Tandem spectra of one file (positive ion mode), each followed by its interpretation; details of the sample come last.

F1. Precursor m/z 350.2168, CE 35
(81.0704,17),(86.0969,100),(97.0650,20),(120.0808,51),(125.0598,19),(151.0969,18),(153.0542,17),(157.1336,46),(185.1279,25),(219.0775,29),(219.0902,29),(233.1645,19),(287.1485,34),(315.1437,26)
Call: Fragments with one fitting formula: 157.1336 C8H17N2O+, 151.0969 C6H15O4+, 125.0598 C7H9O2+, 120.0808 C8H10N+, 97.0650 C6H9O+, 86.0969 C5H12N+, 81.0704 C6H9+. Commonly read as 120.0808 (phenylalanine immonium), 86.0969 (leucine or isoleucine immonium), though other structures fit. No confident formula. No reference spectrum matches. The spectrum may be mixed. Observed at 1.9 min.

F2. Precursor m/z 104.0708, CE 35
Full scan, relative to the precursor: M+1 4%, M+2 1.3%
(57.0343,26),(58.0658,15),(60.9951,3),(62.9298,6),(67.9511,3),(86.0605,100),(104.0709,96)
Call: [M+H]+ of C4H9NO2, probably 3-aminoisobutanoic acid, CC(CN)C(=O)O. Confidence 0.80. Observed at 2.0 min.
Peak assignments: 104.0709 C4H10NO2+ precursor; 86.0605 C4H8NO+ (H2O lost); 58.0658 C3H8N+ (CH2O2 lost); 57.0343 C3H5O+ (CH5NO lost)
Possible structures for C4H9NO2 [M+H]+ (probability): 3-aminoisobutanoic acid, CC(CN)C(=O)O, p=80%; not listed, p=20%

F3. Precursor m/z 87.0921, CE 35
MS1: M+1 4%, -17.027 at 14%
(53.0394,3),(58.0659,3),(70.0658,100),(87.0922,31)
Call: Likely formula C4H10N2 ([M+H]+, ion C4H11N2+). Confidence 0.85. Observed at 1.9 min.
Peak assignments: 87.0922 C4H11N2+ precursor; 70.0658 C4H8N+ (NH3 lost)
Possible structures for C4H10N2 [M+H]+ (probability): 2-methylprop-1-ene-1,1-diamine, CC(C)=C(N)N, p=11%; 1-imino-2-methylpropan-2-amine, CC(C)(N)C=N, p=4%; but-3-ene-1,1-diamine, C=CCC(N)N, p=4%; 2-(methylideneamino)propan-2-amine, C=NC(C)(C)N, p=4%; pyrrolidin-3-amine, NC1CCNC1, p=3%; not listed, p=74%

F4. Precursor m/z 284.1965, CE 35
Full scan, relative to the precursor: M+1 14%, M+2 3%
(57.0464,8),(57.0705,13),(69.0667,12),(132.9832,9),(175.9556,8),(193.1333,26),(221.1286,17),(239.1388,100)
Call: Tentative composition C14H26N3O3+. Confidence 0.86. Observed at 1.5 min.
Peak assignments: 239.1388 C12H19N2O3+ (C2H7N lost); 221.1286 C12H17N2O2+ (C2H9NO lost); 193.1333 C11H17N2O+ (C3H9NO2 lost); 57.0705 C4H9+

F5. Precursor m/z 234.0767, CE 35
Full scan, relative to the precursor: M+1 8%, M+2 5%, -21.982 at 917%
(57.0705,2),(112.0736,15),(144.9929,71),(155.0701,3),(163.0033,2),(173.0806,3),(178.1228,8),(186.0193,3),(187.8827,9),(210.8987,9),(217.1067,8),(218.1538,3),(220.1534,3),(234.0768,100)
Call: [M+Na]+ of C7H17NO4S; best candidate, uncertain: C[N+](C)(CCO)CCCS(=O)(=O)[O-]. Confidence 0.53. Observed at 1.5 min.
Peak assignments: 234.0768 C7H17NNaO4S+ precursor; 144.9929 C3H6NaO3S+ (C4H11NO lost); 112.0736 C4H11NNaO+ (C3H6O3S lost)
Possible structures for C7H17NO4S [M+Na]+ (probability): C[N+](C)(CCO)CCCS(=O)(=O)[O-], p=53%; not listed, p=47%

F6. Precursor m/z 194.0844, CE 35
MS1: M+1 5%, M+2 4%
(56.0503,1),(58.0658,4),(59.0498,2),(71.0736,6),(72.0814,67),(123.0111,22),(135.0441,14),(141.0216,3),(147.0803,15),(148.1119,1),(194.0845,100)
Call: Tentative composition C7H16NO3S+. Confidence 0.77. Observed at 1.6 min.
Peak assignments: 194.0845 C7H16NO3S+ precursor; 123.0111 C3H7O3S+ (C4H9N lost); 72.0814 C4H10N+ (C3H6O3S lost); 58.0658 C3H8N+ (C4H8O3S lost)

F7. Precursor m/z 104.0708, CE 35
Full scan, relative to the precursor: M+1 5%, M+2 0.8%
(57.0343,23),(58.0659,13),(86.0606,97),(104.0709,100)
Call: [M+H]+ of C4H9NO2, probably 3-aminoisobutanoic acid, CC(CN)C(=O)O. Confidence 0.80. Observed at 1.8 min.
Peak assignments: 104.0709 C4H10NO2+ precursor; 86.0606 C4H8NO+ (H2O lost); 58.0659 C3H8N+ (CH2O2 lost); 57.0343 C3H5O+ (CH5NO lost)
Possible structures for C4H9NO2 [M+H]+ (probability): 3-aminoisobutanoic acid, CC(CN)C(=O)O, p=80%; not listed, p=20%

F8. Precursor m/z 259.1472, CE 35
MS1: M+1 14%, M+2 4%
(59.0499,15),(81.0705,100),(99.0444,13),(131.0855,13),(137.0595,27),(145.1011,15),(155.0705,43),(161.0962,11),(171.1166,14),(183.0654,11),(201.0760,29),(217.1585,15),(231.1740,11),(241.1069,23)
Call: Fragments with one fitting formula: 145.1011 C11H13+, 131.0855 C10H11+, 99.0444 C5H7O2+, 81.0705 C6H9+. No confident formula. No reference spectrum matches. Observed at 1.5 min.

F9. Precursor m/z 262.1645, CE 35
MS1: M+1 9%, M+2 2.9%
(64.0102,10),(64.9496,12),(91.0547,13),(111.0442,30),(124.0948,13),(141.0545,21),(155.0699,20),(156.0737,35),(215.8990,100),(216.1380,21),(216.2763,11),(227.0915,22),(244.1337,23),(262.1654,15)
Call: The ion is C12H24NO5+. Another ion of the same compound would help confirm this. Much of the strong signal is not assigned to this ion. Observed at 1.6 min.

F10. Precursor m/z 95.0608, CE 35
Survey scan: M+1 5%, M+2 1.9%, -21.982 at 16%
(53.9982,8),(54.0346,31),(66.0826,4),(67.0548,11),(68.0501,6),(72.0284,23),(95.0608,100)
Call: Precursor loses HCN to 68.0501. Fragments with one fitting formula: 68.0501 C4H6N+, 67.0548 C5H7+. No confident formula. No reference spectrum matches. Observed at 1.3 min.

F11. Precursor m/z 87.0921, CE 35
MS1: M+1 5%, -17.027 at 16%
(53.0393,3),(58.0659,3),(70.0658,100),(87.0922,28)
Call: Likely formula C4H10N2 ([M+H]+, ion C4H11N2+). Confidence 0.85. Observed at 2.1 min.
Peak assignments: 87.0922 C4H11N2+ precursor; 70.0658 C4H8N+ (NH3 lost)
Possible structures for C4H10N2 [M+H]+ (probability): 2-methylprop-1-ene-1,1-diamine, CC(C)=C(N)N, p=11%; 1-imino-2-methylpropan-2-amine, CC(C)(N)C=N, p=4%; but-3-ene-1,1-diamine, C=CCC(N)N, p=4%; 2-(methylideneamino)propan-2-amine, C=NC(C)(C)N, p=4%; pyrrolidin-3-amine, NC1CCNC1, p=3%; not listed, p=74%

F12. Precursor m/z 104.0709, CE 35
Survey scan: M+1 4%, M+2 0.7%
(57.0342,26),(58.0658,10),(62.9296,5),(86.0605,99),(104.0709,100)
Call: [M+H]+ of C4H9NO2, probably 3-aminoisobutanoic acid, CC(CN)C(=O)O. Confidence 0.80. Observed at 1.4 min.
Peak assignments: 104.0709 C4H10NO2+ precursor; 86.0605 C4H8NO+ (H2O lost); 58.0658 C3H8N+ (CH2O2 lost); 57.0342 C3H5O+ (CH5NO lost)
Possible structures for C4H9NO2 [M+H]+ (probability): 3-aminoisobutanoic acid, CC(CN)C(=O)O, p=80%; not listed, p=20%

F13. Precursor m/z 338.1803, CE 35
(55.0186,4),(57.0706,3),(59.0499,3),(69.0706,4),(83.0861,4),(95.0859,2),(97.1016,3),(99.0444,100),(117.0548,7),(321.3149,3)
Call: [M+NH4]+ of C14H24O8; best candidate, uncertain: C=CC(=O)OCCOCCOCCOCCOCCC(=O)O. Confidence 0.66. The spectrum may be mixed. Observed at 1.6 min.
Peak assignments: 117.0548 C5H9O3+; 99.0444 C5H7O2+; 69.0706 C5H9+; 55.0186 C3H3O+
Possible structures for C14H24O8 [M+NH4]+ (probability): C=CC(=O)OCCOCCOCCOCCOCCC(=O)O, p=66%; C=C1C(=O)OCCOCCOCCOCCOCCOC1O (in silico), p=3%; not listed, p=31%

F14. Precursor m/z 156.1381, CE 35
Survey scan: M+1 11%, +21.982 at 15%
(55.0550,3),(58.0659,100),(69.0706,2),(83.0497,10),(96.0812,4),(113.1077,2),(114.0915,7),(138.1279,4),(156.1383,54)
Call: [M+H]+ of C9H17NO, probably Triacetonamine, CC1(C)CC(=O)CC(C)(C)N1. Confidence 0.83. Observed at 1.7 min.
Peak assignments: 156.1383 C9H18NO+ precursor; 138.1279 C9H16N+ (H2O lost); 114.0915 C6H12NO+ (C3H6 lost); 83.0497 C5H7O+ (C4H11N lost); 58.0659 C3H8N+ (C6H10O lost)
Possible structures for C9H17NO [M+H]+ (probability): Triacetonamine, CC1(C)CC(=O)CC(C)(C)N1, p=83%; not listed, p=17%

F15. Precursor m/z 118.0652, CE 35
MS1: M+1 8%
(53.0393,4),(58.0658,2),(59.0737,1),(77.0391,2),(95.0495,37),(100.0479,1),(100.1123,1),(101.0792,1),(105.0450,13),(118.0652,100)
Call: Tentative composition C8H8N+. Observed at 2.0 min.

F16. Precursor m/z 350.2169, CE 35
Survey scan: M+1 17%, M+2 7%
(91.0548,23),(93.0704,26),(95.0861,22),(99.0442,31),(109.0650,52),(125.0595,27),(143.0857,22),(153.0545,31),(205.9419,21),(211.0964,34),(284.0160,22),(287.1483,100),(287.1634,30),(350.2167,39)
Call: Fragments with one fitting formula: 143.0857 C11H11+, 125.0595 C7H9O2+, 109.0650 C7H9O+, 99.0442 C5H7O2+, 95.0861 C7H11+, 93.0704 C7H9+, 91.0548 C7H7+. Commonly read as 91.0548 (benzyl or tropylium), though other structures fit. No confident formula. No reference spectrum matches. Observed at 1.5 min.

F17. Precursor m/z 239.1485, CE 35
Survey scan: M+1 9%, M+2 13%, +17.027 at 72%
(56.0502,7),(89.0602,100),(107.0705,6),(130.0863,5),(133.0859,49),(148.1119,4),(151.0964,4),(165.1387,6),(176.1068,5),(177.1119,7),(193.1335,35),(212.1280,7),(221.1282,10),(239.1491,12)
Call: [M+H]+ of C10H22O6; best candidate, uncertain: pentaethylene glycol, OCCOCCOCCOCCOCCO. Confidence 0.56. Observed at 2.0 min.
Peak assignments: 239.1491 C10H23O6+ precursor; 177.1119 C8H17O4+ (C2H6O2 lost); 151.0964 C6H15O4+ (C4H8O2 lost); 133.0859 C6H13O3+ (C4H10O3 lost); 107.0705 C4H11O3+ (C6H12O3 lost); 89.0602 C4H9O2+ (C6H14O4 lost)
Possible structures for C10H22O6 [M+H]+ (probability): pentaethylene glycol, OCCOCCOCCOCCOCCO, p=56%; not listed, p=44%

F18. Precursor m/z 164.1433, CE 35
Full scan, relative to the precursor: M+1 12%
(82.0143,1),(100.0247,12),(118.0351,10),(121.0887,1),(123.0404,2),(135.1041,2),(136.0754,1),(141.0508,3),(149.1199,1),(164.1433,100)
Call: Tentative composition C11H18N+. This spectrum alone may not be enough to confirm it. Observed at 2.0 min.

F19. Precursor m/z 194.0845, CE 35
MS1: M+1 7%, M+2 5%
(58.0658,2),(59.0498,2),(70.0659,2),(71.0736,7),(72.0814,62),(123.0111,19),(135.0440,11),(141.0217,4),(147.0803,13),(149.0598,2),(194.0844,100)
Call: Tentative composition C7H16NO3S+. Confidence 0.77. Observed at 1.4 min.
Peak assignments: 194.0844 C7H16NO3S+ precursor; 123.0111 C3H7O3S+ (C4H9N lost); 72.0814 C4H10N+ (C3H6O3S lost)

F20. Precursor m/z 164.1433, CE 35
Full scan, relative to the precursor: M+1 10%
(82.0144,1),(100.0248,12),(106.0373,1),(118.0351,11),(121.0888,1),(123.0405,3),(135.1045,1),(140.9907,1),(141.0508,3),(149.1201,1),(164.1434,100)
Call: Tentative composition C11H18N+. Observed at 1.5 min.

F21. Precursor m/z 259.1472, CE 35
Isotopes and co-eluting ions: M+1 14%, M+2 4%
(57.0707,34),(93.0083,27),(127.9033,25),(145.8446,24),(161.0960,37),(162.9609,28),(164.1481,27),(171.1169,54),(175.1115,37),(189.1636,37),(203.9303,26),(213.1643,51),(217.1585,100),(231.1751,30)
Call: Fragments with one fitting formula: 171.1169 C13H15+. No confident formula. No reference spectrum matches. Observed at 1.3 min.

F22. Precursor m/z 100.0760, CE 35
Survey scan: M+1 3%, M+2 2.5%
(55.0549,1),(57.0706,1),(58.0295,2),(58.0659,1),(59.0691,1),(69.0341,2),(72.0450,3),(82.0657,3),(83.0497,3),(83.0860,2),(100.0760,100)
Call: Likely formula C5H9NO ([M+H]+, ion C5H10NO+). Confidence 0.87. Observed at 2.0 min.
Peak assignments: 100.0760 C5H10NO+ precursor; 83.0497 C5H7O+ (NH3 lost); 82.0657 C5H8N+ (H2O lost); 72.0450 C3H6NO+ (C2H4 lost); 69.0341 C4H5O+ (CH5N lost); 58.0659 C3H8N+ (C2H2O lost); 58.0295 C2H4NO+ (C3H6 lost); 57.0706 C4H9+ (HNCO lost); 55.0549 C4H7+ (CH3NO lost)
Possible structures for C5H9NO [M+H]+ (probability): Butyl isocyanate, CCCCN=C=O, p=8%; 4-ethylazetidin-2-one, CCC1CC(=O)N1, p=7%; not listed, p=85%

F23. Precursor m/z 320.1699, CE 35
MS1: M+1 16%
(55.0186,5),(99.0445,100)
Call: [M+NH4]+ of C14H22O7, probably Tetraethylene glycol diacrylate, C=CC(=O)OCCOCCOCCOCCOC(=O)C=C. Confidence 0.74. Observed at 1.3 min.
Peak assignments: 99.0445 C5H7O2+ (piece *CCOC(=O)C=C); 55.0186 C3H3O+
Possible structures for C14H22O7 [M+NH4]+ (probability): Tetraethylene glycol diacrylate, C=CC(=O)OCCOCCOCCOCCOC(=O)C=C, p=74%; not listed, p=26%

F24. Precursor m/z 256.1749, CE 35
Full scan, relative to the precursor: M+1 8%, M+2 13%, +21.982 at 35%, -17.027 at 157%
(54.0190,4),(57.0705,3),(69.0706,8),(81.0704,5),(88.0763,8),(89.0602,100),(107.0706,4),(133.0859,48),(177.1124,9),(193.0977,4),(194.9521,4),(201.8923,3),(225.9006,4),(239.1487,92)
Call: [M+NH4]+ of C10H22O6, probably pentaethylene glycol, OCCOCCOCCOCCOCCO. Confidence 0.89. Observed at 1.9 min.
Peak assignments: 239.1487 C10H23O6+ (NH3 lost); 177.1124 C8H17O4+ (piece *CCOCCOCCOCCO); 133.0859 C6H13O3+ (piece *CCOCCOCCO); 107.0706 C4H11O3+ (piece *OCCOCCO); 89.0602 C4H9O2+ (piece *CCOCCO); 81.0704 C6H9+ (C4H17NO6 lost); 69.0706 C5H9+ (C5H17NO6 lost)
Possible structures for C10H22O6 [M+NH4]+ (probability): pentaethylene glycol, OCCOCCOCCOCCOCCO, p=89%; not listed, p=11%

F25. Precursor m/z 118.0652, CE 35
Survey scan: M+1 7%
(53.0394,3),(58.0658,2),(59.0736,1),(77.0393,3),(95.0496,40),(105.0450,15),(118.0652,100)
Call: Tentative composition C8H8N+. Observed at 1.6 min.

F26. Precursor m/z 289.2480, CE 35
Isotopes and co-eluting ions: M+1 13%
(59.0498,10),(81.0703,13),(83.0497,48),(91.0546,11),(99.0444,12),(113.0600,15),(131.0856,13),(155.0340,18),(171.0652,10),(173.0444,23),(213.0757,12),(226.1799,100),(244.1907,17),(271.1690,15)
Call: Precursor loses C2H7N to 244.1907. Tentative formulas, best first: C15H33N2O3+ (score 0.61, explains 68%). The first would be C15H32N2O3 as [M+H]+. If C15H33N2O3+: peaks explained: 244.1907 C13H26NO3+, 226.1799 C13H24NO2+, 131.0856 C10H11+, 113.0600 C6H9O2+, 99.0444 C5H7O2+, 91.0546 C7H7+, 83.0497 C5H7O+, 81.0703 C6H9+, 59.0498 C3H7O+. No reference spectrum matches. Observed at 2.0 min.

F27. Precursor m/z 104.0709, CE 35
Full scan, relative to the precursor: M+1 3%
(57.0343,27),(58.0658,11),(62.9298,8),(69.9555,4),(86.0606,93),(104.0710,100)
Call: [M+H]+ of C4H9NO2, probably 3-aminoisobutanoic acid, CC(CN)C(=O)O. Confidence 0.80. Observed at 1.6 min.
Peak assignments: 104.0710 C4H10NO2+ precursor; 86.0606 C4H8NO+ (H2O lost); 58.0658 C3H8N+ (CH2O2 lost); 57.0343 C3H5O+ (CH5NO lost)
Possible structures for C4H9NO2 [M+H]+ (probability): 3-aminoisobutanoic acid, CC(CN)C(=O)O, p=80%; not listed, p=20%

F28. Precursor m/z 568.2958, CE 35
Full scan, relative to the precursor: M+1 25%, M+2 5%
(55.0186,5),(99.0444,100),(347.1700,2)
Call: Likely formula C25H42O13 ([M+NH4]+, ion C25H46NO13+). Confidence 0.86. Observed at 1.6 min.
Peak assignments: 99.0444 C5H7O2+; 55.0186 C3H3O+

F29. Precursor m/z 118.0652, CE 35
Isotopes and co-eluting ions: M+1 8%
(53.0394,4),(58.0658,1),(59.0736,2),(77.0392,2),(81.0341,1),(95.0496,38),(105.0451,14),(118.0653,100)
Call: Tentative composition C8H8N+. Observed at 1.4 min.

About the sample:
Mass spectrometer: Q Exactive
This injection: material: marine particulate matter on filter; method: HILIC positive mode DDA; treatment: 13C7,15N-labelled homarine; latitude and longitude as deposited: 48.15 N, 123.01 W; setting: Puget Sound seawater, 8 m depth, summer; time: 48 hours; dose: 90 nM
Dataset: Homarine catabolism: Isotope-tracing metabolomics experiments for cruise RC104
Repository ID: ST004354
